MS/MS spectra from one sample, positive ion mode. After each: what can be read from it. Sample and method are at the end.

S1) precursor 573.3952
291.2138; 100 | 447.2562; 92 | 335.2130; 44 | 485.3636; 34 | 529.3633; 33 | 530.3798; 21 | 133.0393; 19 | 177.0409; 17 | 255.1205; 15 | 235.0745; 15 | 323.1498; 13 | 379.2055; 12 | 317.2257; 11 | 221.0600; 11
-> C31H57O9+; most likely C31H56O9 as [M+H]+. No structure assigned. A better scan would help confirm this. Retention time: 890 s.
Chance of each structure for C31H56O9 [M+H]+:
  CCCCCCCCCc1ccc(OCCOCCOCCOCCOCCOCCOCCOCCO)cc1: 43%
  CCCCCCC(C)(C)c1ccc(OCCOCCOCCOCCOCCOCCOCCOCCO)cc1: 3%
  CCC(C)CCC(CC)c1ccc(OCCOCCOCCOCCOCCOCCOCCOCCO)cc1: 3%
  other: 51%
Annotated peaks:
  m/z 221.0600 C15H9O2+
  m/z 235.0745 C16H11O2+
  m/z 255.1205 C13H19O5+
  m/z 291.2138 C15H31O5+
  m/z 447.2562 C22H39O9+

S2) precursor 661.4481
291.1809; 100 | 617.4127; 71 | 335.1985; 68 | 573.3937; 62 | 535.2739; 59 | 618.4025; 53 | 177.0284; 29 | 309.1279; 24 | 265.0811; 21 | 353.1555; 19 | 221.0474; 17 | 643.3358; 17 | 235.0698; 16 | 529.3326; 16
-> Tentative composition C35H65O11+. A better scan would help confirm this. Retention time: 867 s.

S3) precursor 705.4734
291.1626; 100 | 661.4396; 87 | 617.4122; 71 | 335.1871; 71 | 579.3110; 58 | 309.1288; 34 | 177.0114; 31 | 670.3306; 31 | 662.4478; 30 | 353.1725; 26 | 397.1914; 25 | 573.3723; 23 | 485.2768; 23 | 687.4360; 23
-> Tentative composition C37H69O12+. A better scan would help confirm this. Some main peaks are unassigned, so the spectrum may be mixed. Retention time: 861 s.

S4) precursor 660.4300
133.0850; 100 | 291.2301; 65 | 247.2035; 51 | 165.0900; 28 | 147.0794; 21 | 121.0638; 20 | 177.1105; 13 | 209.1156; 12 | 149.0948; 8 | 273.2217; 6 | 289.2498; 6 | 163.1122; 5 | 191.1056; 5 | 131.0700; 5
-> Tentative formulas, best first: C34H62NO11+ 0.13. Retention time: 877 s.

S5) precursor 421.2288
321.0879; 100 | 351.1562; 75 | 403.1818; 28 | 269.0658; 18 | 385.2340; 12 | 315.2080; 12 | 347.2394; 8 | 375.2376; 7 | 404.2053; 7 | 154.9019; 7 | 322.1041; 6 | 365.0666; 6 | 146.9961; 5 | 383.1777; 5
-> Ion formula C18H39NaO7P+; adduct and structure open. A better scan would help confirm this. Retention time: 852 s.

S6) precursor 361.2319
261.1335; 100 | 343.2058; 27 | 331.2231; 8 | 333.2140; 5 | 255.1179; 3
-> Tentative composition C20H34NaO4+. Another ion of the same compound would help confirm this. Some main peaks are unassigned, so the spectrum may be mixed. Retention time: 887 s.

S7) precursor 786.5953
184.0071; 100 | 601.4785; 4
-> Tentative composition C44H85NO8P+. Retention time: 897 s.

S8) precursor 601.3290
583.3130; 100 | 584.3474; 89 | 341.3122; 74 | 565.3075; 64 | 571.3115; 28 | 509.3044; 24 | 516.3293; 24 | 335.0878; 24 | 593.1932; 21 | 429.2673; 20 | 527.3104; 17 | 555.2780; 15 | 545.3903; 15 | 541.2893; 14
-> Tentative composition C27H54O12P+. A better scan would help confirm this. Retention time: 880 s.

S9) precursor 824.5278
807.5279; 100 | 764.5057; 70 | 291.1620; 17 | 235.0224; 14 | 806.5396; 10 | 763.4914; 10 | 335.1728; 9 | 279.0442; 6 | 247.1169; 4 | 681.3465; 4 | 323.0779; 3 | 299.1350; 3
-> Tentative composition C41H78NO15+. A better scan would help confirm this. Retention time: 897 s.
Annotated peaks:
  m/z 235.0224 C11H7O6+
  m/z 764.5057 C39H74NO13+

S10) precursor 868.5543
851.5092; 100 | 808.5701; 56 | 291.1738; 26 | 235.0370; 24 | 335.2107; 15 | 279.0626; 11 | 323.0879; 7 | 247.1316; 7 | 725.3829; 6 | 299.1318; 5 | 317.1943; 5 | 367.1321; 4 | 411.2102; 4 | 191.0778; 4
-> Ion formula C43H82NO16+; adduct and structure open. A better scan would help confirm this. Retention time: 891 s.
Annotated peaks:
  m/z 247.1316 C15H19O3+
  m/z 279.0626 C17H11O4+
  m/z 291.1738 C21H23O+
  m/z 299.1318 C11H23O9+
  m/z 317.1943 C16H29O6+
  m/z 367.1321 C25H19O3+

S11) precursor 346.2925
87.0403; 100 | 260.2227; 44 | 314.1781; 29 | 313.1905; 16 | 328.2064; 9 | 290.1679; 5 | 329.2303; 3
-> Tentative composition C19H40NO4+. A better scan would help confirm this. Some main peaks are unassigned, so the spectrum may be mixed. Retention time: 857 s.

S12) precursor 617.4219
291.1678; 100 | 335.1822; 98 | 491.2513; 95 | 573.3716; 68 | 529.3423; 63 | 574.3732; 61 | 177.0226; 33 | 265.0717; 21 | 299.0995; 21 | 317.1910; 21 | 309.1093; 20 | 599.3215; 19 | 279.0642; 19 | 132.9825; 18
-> Ion formula C33H61O10+; adduct and structure open. A better scan would help confirm this. Some main peaks are unassigned, so the spectrum may be mixed. Retention time: 875 s.

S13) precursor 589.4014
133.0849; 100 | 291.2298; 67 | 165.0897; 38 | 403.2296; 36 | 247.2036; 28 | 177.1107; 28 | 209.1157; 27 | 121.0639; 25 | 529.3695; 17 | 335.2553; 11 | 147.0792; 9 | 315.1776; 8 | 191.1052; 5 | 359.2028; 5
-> C30H57N2O9+; most likely C30H53NO9 as [M+NH4]+. No structure assigned. Retention time: 877 s.
Chance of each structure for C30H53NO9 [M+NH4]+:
  CCCCCCCCCc1ccc(OCCOCCOCCOCCOCCOCCOCCOC(N)=O)cc1 (in silico): 11%
  other: 89%
Annotated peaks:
  m/z 121.0639 C8H9O+
  m/z 133.0849 C6H13O3+
  m/z 147.0792 C10H11O+
  m/z 165.0897 C10H13O2+
  m/z 177.1107 C8H17O4+
  m/z 191.1052 C12H15O2+
  m/z 209.1157 C12H17O3+
  m/z 247.2036 C17H27O+
  m/z 403.2296 C20H35O8+
  m/z 529.3695 C29H53O8+

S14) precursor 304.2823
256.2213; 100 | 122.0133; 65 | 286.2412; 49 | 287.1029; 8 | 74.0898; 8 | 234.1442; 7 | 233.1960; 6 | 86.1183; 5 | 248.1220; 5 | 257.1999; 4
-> Tentative composition C17H38NO3+. A better scan would help confirm this. Retention time: 900 s.

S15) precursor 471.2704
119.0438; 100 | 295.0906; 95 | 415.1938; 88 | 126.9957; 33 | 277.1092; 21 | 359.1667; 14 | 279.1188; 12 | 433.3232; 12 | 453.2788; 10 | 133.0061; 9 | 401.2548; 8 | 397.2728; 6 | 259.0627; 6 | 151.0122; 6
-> Tentative composition C28H39O6+. A better scan would help confirm this. Some main peaks are unassigned, so the spectrum may be mixed. Retention time: 892 s.

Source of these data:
Source: Homo sapiens
Instrument: LTQ Orbitrap Velos
Preparation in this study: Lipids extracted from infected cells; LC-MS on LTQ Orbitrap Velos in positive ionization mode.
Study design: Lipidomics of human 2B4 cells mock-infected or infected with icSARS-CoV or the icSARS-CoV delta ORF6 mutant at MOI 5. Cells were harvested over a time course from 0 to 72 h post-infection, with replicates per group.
Sample metadata: strain: 2B4; time: 60 h post-infection; method: lipidomics, positive ionization, LTQ Orbitrap Velos; material: cells; dose: MOI 5; treatment: icSARS-CoV infection
Study: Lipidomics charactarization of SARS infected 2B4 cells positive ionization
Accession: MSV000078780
